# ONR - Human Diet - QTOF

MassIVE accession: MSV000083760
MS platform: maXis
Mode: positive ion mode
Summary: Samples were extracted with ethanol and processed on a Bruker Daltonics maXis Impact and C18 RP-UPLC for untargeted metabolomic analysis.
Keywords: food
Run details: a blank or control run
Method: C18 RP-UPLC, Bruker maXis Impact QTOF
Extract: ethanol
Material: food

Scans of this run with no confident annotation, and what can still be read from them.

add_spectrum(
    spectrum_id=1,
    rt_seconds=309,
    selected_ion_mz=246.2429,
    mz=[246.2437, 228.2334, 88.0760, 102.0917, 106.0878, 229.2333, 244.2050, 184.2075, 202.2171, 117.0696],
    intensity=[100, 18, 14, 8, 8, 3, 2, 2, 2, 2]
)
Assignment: Ion formula C14H32NO2+; adduct and structure open.

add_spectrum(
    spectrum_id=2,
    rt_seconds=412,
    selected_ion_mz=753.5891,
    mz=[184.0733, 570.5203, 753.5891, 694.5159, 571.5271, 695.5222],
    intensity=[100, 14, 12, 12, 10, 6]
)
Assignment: Ion formula probably C41H83N2NaO6P+.
Fragment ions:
753.5891 = precursor
694.5159 = C38H74NNaO6P+ (C3H9N lost)
570.5203 = C36H69NNaO2+

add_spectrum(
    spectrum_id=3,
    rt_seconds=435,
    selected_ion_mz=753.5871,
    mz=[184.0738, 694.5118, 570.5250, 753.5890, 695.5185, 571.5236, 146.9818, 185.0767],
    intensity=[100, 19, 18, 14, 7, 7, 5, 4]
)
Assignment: Ion formula probably C41H83N2NaO6P+. Class: Sphingolipids.
Fragment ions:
753.5890 = precursor
570.5250 = C38H68NO2+
146.9818 = C2H5NaO4P+

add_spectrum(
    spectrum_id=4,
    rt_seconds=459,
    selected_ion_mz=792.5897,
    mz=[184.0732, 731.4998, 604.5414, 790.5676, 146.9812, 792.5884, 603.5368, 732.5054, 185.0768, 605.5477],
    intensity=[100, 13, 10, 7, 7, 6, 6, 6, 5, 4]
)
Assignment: Likely formula C46H82NO7P ([M+H]+, ion C46H83NO7P+). Class: Glycerophospholipids.
Fragment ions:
792.5884 = precursor
604.5414 = C35H75NO4P+
603.5368 = C39H71O4+

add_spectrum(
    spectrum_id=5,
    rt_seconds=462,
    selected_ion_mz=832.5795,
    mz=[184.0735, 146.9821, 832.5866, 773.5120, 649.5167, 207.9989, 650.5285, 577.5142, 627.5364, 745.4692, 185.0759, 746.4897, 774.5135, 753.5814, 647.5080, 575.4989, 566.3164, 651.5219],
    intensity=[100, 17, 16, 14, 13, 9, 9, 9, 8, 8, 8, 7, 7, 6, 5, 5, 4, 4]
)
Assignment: Ion formula probably C46H84NNaO8P+. Class: Glycerophospholipids.
Fragment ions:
832.5866 = precursor
773.5120 = C43H75NaO8P+ (C3H9N lost)
753.5814 = C44H82O7P+ (C2H2NNaO lost)
627.5364 = C41H71O4+
575.4989 = C35H68NaO4+
207.9989 = C3H8NNaO6P+
146.9821 = C2H5NaO4P+

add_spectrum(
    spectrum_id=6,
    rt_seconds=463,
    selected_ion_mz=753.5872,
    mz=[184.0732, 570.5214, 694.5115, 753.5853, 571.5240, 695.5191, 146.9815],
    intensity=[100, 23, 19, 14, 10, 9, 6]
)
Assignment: Ion formula probably C41H83N2NaO6P+. Class: Sphingolipids.
Fragment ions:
753.5853 = precursor
570.5214 = C36H69NNaO2+
146.9815 = C2H5NaO4P+

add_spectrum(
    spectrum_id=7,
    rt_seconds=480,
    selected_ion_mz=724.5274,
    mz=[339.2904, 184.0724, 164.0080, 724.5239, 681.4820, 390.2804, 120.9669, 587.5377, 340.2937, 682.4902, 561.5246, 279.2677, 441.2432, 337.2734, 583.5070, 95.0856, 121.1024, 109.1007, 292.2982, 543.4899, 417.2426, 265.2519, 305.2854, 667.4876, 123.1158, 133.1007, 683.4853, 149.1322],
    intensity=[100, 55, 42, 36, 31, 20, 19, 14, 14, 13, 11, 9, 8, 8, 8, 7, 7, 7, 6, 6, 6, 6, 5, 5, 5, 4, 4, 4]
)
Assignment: Ion formula probably C39H76NNaO7P+.
Fragment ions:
724.5239 = precursor
681.4820 = C37H71NaO7P+ (C2H5N lost)
587.5377 = C37H72NaO3+
583.5070 = C37H68NaO3+
561.5246 = C37H69O3+
390.2804 = C27H36NO+
339.2904 = C21H39O3+
337.2734 = C21H37O3+
292.2982 = C18H39NNa+
279.2677 = C19H35O+
265.2519 = C18H33O+
164.0080 = C2H8NNaO4P+
149.1322 = C11H17+
133.1007 = C10H13+
109.1007 = C8H13+
95.0856 = C7H11+

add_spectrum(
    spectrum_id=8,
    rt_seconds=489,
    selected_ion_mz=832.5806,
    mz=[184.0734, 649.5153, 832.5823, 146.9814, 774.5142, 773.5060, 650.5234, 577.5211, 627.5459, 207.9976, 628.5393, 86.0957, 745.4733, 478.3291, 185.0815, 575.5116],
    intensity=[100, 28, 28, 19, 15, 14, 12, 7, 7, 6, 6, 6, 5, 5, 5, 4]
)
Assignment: Ion formula probably C46H84NNaO8P+.
Fragment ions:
832.5823 = precursor
774.5142 = C43H76NaO8P+•
650.5234 = C37H74NNaO4P+
628.5393 = C35H76NNaO4P+
577.5211 = C37H69O4+
207.9976 = C3H8NNaO6P+
185.0815 = C9H13O4+
146.9814 = C2H5NaO4P+
86.0957 = C5H12N+

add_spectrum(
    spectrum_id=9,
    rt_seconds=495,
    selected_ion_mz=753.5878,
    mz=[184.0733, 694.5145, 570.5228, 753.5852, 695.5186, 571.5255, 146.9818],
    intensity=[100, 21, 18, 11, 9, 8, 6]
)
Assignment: Ion formula probably C41H83N2NaO6P+. Class: Sphingolipids.
Fragment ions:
753.5852 = precursor
694.5145 = C38H74NNaO6P+ (C3H9N lost)
146.9818 = C2H5NaO4P+

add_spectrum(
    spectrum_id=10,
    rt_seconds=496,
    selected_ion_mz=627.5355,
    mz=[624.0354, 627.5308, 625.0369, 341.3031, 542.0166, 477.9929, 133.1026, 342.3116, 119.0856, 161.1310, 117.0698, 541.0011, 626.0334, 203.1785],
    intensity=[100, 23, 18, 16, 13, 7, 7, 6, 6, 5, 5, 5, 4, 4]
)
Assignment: Not annotated.

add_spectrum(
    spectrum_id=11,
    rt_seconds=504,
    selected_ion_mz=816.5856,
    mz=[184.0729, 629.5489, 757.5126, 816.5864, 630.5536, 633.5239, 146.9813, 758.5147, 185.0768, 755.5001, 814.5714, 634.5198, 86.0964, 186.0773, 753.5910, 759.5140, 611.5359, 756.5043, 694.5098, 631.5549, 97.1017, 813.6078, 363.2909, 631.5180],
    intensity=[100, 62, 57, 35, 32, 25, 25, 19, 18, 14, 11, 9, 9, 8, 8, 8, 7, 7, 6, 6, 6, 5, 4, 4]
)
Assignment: Ion formula probably C46H84NNaO7P+. This scan alone may not settle the call.
Fragment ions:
816.5864 = precursor
757.5126 = C43H75NaO7P+ (C3H9N lost)
631.5180 = C38H73NaO3P+
611.5359 = C39H72NaO3+
363.2909 = C23H39O3+
146.9813 = C2H5NaO4P+
97.1017 = C7H13+
86.0964 = C5H12N+

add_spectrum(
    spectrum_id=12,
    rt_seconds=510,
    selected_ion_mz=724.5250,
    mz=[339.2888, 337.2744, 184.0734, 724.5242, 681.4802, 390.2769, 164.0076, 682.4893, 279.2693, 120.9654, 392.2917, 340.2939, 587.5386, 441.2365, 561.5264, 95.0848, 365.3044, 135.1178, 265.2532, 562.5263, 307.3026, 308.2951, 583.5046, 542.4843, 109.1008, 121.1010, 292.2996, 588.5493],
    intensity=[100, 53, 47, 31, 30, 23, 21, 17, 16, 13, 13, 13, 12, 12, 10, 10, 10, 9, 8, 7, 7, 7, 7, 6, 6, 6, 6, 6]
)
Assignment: Unknown.

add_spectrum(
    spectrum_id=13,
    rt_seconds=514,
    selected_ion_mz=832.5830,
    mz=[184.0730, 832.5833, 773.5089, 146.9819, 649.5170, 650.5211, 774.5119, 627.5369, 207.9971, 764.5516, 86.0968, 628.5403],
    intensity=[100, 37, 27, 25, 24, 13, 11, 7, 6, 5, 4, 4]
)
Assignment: Ion formula probably C46H84NNaO8P+. Class: Glycerophospholipids.
Fragment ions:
832.5833 = precursor
773.5089 = C43H75NaO8P+ (C3H9N lost)
628.5403 = C35H76NNaO4P+
627.5369 = C41H71O4+
146.9819 = C2H5NaO4P+
86.0968 = C5H12N+

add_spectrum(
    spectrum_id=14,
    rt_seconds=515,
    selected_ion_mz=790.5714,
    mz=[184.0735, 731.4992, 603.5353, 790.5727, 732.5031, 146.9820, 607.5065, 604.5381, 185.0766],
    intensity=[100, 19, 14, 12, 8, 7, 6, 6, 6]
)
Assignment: Ion formula probably C44H82NNaO7P+.
Fragment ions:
790.5727 = precursor
731.4992 = C41H73NaO7P+ (C3H9N lost)
603.5353 = C39H71O4+
146.9820 = C2H5NaO4P+

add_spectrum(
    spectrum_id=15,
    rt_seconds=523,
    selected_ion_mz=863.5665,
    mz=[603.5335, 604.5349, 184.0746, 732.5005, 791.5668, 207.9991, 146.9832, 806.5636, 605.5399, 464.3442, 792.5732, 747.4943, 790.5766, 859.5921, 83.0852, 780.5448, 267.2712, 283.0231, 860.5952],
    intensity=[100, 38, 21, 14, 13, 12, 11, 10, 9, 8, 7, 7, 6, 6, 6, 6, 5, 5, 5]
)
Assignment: Likely formula C45H83O13P ([M+H]+, ion C45H84O13P+).
Fragment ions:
747.4943 = C43H72O8P+
603.5335 = C39H71O4+
83.0852 = C6H11+

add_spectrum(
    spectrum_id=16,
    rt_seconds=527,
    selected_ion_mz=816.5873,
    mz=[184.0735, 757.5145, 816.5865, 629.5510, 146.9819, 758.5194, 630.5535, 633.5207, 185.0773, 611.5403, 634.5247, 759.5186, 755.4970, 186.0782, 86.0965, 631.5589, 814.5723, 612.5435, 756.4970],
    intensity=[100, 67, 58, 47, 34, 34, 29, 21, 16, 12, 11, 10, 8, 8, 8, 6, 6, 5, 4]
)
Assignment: Ion formula probably C46H84NNaO7P+. Class: Glycerophospholipids. This scan alone may not settle the call.
Fragment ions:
816.5865 = precursor
758.5194 = C43H76NaO7P+•
757.5145 = C43H75NaO7P+ (C3H9N lost)
629.5510 = C41H73O4+
146.9819 = C2H5NaO4P+
86.0965 = C5H12N+

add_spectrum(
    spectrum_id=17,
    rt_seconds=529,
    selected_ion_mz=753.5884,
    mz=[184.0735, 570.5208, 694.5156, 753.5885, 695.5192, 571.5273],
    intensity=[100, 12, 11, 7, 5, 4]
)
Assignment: Ion formula probably C41H83N2NaO6P+.
Fragment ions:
753.5885 = precursor
694.5156 = C38H74NNaO6P+ (C3H9N lost)
570.5208 = C36H69NNaO2+

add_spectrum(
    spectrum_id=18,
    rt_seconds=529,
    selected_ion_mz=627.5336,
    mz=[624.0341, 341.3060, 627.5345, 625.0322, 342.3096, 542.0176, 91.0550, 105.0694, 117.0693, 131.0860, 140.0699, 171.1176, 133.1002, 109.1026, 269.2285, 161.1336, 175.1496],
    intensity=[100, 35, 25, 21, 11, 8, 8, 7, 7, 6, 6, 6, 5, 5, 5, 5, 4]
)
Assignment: No confident match or formula.

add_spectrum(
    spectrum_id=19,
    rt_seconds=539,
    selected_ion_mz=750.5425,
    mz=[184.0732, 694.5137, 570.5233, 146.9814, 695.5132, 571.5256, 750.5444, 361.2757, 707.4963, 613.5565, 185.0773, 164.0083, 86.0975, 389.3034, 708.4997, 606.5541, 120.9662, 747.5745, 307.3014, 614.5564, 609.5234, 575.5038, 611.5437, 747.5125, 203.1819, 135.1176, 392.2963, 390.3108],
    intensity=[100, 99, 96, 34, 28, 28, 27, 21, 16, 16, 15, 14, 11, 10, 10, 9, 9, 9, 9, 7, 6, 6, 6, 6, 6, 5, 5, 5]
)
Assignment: Ion formula C43H77NO7P+; adduct and structure open. This scan alone may not settle the call.
